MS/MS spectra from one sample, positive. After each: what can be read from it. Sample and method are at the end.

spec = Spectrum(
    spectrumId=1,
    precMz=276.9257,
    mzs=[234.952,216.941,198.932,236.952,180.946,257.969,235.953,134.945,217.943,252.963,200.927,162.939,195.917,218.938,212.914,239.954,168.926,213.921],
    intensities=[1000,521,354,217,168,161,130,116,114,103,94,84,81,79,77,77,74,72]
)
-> Likely inorganic or metal-containing ion. Elutes at 55.9 min.

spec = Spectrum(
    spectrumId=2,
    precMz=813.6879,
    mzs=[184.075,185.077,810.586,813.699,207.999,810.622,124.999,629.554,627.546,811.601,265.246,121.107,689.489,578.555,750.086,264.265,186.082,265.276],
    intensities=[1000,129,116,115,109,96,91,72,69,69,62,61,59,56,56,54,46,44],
    label=["","","","","C5H7NO6P+","","","","C38H76O4P+","","","","","C37H72NO3+","","","",""]
)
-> Likely formula C47H93N2O6P ([M+H]+, ion C47H94N2O6P+). Elutes at 56.5 min.

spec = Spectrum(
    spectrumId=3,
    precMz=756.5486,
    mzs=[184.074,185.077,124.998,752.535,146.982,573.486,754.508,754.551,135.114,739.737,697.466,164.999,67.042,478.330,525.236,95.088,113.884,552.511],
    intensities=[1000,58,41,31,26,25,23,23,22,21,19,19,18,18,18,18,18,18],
    label=["","","C2H6O4P+","","","","","","","","","","","","","","",""]
)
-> Likely formula C42H78NO8P ([M+H]+, ion C42H79NO8P+). This scan alone may not settle the call. Elutes at 56.7 min.

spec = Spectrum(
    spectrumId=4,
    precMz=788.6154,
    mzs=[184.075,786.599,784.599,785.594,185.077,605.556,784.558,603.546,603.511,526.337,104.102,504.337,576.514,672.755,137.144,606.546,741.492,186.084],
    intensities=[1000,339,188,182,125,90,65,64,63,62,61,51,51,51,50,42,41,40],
    label=["","","","","","C39H73O4+","","","C35H72O5P+","","","","","","","C38H72NO4+","",""]
)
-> Likely formula C44H86NO8P ([M+H]+, ion C44H87NO8P+). Elutes at 57.0 min.

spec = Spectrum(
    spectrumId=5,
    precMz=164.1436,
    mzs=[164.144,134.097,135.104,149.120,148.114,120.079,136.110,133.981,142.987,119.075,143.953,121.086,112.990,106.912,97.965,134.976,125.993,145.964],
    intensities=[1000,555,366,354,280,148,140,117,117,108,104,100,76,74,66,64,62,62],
    label=["precursor","C9H12N+ loss of C2H6","","","C10H14N+ loss of CH4","C8H10N+ loss of C3H8","","","","","","","","","","","",""]
)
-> Likely formula C11H17N ([M+H]+, ion C11H18N+). This scan alone may not settle the call. Elutes at 57.1 min.

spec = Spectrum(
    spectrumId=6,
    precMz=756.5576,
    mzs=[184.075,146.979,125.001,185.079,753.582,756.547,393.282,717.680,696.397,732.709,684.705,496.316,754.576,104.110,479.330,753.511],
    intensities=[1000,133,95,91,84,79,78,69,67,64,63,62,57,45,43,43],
    label=["","","C2H6O4P+","","","precursor","","","","","","C27H47NO5P+","","","C28H48O4P+",""]
)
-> Likely formula C42H78NO8P ([M+H]+, ion C42H79NO8P+). Elutes at 57.4 min.

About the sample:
Organism or sample type: Homo sapiens
Acquired on: maXis
Study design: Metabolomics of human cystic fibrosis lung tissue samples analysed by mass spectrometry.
This injection: material: lung tissue; method: maXis instrument; clinical group: cystic fibrosis
Study: CysticFibrosis LungTissue
Keywords: Cysticn Fibrosis, lung
Repository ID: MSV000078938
